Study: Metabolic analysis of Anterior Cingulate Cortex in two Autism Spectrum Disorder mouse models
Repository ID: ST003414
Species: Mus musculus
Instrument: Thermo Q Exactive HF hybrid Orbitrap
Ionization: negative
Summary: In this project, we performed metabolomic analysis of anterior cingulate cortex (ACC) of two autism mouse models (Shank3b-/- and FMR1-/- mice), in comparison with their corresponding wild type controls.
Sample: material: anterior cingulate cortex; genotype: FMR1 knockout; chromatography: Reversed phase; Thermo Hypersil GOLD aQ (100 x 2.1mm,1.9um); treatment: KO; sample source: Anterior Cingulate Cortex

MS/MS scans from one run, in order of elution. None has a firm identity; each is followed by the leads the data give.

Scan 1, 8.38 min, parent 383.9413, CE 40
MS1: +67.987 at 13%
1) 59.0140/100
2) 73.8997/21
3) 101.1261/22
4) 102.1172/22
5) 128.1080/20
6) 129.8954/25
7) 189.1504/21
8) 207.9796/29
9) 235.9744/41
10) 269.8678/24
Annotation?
Unassigned.

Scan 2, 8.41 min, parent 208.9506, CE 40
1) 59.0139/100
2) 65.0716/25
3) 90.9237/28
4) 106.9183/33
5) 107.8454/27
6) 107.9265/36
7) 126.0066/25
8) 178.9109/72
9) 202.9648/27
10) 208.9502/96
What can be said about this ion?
Reads as inorganic or metal-containing ion. Estimated probability 0.80.

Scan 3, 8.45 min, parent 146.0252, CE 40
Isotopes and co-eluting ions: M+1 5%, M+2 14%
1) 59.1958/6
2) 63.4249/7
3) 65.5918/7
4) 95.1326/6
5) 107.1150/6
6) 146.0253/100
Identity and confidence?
Tentative composition C8H4NO2-. This scan alone may not settle the call.

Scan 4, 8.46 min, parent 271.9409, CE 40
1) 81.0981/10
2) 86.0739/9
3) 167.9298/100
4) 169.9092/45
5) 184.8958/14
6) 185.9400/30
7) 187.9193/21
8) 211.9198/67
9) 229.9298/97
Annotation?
Reads as inorganic or metal-containing ion. Estimated probability 0.80.

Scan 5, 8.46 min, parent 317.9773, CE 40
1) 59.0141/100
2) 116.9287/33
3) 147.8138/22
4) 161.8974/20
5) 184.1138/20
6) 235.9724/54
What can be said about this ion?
Likely salt cluster ion: C6H11NO8PNaK-. Estimated probability 0.83.

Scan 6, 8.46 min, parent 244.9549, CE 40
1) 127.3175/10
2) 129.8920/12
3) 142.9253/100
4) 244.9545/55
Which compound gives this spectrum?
Reads as inorganic or metal-containing ion. This scan alone may not settle the call. Estimated probability 0.78.

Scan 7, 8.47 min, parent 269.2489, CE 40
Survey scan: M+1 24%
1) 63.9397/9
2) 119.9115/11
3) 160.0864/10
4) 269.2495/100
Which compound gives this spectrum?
Tentative composition C17H33O2-.

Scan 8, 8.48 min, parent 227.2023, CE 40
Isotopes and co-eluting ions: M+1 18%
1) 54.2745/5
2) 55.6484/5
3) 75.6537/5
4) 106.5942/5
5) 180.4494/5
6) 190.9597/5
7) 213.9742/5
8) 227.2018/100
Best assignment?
Tentative composition C14H27O2-. This scan alone may not settle the call.
